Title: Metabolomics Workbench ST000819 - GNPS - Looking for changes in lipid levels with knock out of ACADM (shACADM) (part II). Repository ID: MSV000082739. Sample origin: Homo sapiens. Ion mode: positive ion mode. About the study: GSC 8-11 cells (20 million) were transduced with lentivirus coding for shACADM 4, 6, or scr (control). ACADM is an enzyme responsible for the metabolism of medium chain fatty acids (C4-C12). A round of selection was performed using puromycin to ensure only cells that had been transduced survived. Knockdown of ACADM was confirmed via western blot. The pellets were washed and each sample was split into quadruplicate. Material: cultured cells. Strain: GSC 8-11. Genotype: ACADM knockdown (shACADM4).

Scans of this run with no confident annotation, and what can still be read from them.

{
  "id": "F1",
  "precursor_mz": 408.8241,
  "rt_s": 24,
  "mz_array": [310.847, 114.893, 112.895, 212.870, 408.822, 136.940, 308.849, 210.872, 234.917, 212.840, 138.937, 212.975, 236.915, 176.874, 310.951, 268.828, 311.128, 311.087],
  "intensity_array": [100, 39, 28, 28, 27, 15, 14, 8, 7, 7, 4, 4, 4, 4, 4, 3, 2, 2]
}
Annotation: Reads as inorganic or metal-containing ion.

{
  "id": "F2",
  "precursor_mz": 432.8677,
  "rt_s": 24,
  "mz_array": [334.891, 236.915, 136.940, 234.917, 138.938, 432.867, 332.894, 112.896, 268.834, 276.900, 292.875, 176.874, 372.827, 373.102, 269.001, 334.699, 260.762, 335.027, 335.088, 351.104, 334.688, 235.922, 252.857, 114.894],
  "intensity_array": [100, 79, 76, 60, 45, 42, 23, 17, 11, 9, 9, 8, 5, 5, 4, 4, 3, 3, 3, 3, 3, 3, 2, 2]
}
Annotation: Reads as inorganic or metal-containing ion.

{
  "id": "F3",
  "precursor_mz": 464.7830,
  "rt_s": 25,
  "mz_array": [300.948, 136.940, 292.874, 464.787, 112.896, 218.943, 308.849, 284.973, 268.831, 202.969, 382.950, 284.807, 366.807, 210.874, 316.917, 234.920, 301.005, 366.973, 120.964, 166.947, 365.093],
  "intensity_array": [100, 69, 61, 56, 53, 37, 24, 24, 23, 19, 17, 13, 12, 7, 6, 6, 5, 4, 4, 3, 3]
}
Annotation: Reads as inorganic or metal-containing ion.

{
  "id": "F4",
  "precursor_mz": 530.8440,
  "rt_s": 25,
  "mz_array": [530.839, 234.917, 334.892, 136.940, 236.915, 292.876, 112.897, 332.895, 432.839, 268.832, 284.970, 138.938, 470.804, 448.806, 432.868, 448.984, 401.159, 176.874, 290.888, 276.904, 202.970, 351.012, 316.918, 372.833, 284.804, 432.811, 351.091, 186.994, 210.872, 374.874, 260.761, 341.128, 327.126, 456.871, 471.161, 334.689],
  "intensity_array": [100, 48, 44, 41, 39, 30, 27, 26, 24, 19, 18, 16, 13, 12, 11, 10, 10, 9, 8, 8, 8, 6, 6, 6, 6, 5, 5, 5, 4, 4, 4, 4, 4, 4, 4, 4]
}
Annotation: Reads as inorganic or metal-containing ion.

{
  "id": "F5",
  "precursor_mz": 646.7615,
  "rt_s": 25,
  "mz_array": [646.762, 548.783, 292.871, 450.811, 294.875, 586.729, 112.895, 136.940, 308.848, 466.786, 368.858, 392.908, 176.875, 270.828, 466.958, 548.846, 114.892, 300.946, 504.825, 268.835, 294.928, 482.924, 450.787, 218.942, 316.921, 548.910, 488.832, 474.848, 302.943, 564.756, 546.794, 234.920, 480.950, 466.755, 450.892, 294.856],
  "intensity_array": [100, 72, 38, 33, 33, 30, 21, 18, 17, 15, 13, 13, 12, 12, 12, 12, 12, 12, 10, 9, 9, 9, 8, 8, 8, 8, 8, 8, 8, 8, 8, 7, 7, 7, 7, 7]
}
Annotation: Reads as inorganic or metal-containing ion.

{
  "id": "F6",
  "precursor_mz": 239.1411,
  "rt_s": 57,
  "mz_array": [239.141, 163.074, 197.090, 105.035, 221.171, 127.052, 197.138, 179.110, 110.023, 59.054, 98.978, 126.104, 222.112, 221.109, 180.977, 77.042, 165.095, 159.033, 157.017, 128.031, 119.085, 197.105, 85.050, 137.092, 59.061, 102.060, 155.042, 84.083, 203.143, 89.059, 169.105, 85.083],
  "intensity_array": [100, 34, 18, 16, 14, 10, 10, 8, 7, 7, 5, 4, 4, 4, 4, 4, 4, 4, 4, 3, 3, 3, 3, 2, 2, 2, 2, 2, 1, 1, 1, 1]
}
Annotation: Small ions: 119.085 C9H11+, 59.061 C2H7N2+. No confident formula. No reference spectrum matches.

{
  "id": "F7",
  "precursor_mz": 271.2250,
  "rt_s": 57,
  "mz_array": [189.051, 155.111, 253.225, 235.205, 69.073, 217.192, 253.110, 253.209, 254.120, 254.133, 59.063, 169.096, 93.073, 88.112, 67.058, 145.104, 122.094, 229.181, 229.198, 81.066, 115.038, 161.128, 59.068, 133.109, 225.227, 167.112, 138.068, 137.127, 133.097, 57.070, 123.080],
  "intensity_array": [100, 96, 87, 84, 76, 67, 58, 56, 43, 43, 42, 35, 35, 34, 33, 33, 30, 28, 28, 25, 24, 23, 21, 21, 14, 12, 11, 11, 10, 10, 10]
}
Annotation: Ion formula probably C16H31O3+. A better scan would help confirm this.

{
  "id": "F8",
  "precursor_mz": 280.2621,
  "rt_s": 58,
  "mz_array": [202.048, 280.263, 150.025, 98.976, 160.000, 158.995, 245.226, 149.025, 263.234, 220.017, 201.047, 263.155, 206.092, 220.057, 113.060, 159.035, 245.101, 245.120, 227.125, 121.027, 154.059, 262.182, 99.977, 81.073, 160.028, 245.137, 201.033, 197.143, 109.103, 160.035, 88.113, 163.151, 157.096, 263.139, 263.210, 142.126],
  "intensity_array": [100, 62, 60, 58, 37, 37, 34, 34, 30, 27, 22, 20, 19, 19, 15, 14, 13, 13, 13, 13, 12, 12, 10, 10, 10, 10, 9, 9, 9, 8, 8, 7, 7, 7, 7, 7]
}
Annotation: Losses from the precursor: H2O + NH3 to 245.226. Small ions: 88.113 C5H14N+. No confident formula. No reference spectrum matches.

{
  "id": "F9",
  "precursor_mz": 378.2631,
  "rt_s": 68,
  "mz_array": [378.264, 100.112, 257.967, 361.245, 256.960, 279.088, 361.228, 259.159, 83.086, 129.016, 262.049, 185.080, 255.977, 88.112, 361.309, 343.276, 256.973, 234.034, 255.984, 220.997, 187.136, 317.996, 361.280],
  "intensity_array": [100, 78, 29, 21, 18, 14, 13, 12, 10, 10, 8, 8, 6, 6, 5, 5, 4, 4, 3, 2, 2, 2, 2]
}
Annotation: Ion formula probably C22H36NO4+.

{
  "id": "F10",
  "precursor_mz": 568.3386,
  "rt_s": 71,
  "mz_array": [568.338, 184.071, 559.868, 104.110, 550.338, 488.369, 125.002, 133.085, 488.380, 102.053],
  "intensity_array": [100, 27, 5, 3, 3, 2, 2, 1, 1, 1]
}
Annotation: Ion formula C30H51NO7P+; adduct and structure open. A better scan would help confirm this.

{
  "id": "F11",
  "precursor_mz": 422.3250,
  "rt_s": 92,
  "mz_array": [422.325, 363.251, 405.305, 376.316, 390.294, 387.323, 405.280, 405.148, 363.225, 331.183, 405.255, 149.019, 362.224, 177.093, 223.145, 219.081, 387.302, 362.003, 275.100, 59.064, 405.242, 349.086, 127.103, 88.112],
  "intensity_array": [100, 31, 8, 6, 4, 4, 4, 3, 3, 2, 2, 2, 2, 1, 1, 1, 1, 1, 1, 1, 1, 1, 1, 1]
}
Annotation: Ion formula probably C23H45NNaO4+. A better scan would help confirm this.
Peaks:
- 422.325 precursor
- 376.316 C22H43NNaO2+ (CH2O2 lost)
- 363.251 C20H36NaO4+ (C3H9N lost)

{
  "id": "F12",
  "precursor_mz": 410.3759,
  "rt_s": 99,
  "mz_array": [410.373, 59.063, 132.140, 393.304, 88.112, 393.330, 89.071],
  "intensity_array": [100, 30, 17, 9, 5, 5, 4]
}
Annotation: Small ions: 89.071 C3H9N2O+, 88.112 C5H14N+. No confident formula. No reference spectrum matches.

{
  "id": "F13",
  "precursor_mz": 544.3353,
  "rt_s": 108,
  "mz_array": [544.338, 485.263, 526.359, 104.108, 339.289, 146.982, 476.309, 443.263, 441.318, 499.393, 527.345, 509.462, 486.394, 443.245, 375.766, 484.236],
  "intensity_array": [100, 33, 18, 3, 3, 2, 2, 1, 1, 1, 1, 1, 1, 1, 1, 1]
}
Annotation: Likely formula C26H52NO7P ([M+Na]+, ion C26H52NNaO7P+). A better scan would help confirm this.
Peaks:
- 544.338 precursor
- 485.263 C23H43NaO7P+ (C3H9N lost)
- 476.309 C22H48NNaO6P+ (C4H4O lost)
- 339.289 C21H39O3+
- 146.982 C2H5NaO4P+
- 104.108 C5H14NO+

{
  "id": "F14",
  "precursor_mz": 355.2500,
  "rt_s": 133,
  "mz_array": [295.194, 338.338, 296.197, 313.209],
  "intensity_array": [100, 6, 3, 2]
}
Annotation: Ranked ion formulas (unconfirmed): C19H36N2O2P+ 0.31. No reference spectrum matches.

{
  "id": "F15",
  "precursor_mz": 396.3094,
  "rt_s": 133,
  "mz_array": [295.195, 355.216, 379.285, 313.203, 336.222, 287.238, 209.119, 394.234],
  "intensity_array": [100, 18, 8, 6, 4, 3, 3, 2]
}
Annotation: Ion formula C23H42NO4+; adduct and structure open. Much of the strong signal is not assigned to this ion.

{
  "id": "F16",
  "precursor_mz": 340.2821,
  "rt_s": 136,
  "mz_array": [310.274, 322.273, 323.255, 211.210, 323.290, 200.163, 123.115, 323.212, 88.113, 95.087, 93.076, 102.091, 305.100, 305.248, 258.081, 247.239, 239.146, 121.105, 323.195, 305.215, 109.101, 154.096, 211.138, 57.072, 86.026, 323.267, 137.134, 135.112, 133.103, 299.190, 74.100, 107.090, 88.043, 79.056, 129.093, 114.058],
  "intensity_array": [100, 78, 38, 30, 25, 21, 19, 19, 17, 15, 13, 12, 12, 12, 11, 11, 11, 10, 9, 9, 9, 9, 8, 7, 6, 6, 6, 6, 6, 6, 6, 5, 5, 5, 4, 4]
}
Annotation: Losses from the precursor: NH3 to 323.255. Small ions: 135.112 C5H15N2O2+, 109.101 C8H13+, 88.113 C5H14N+. No confident formula. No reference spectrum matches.
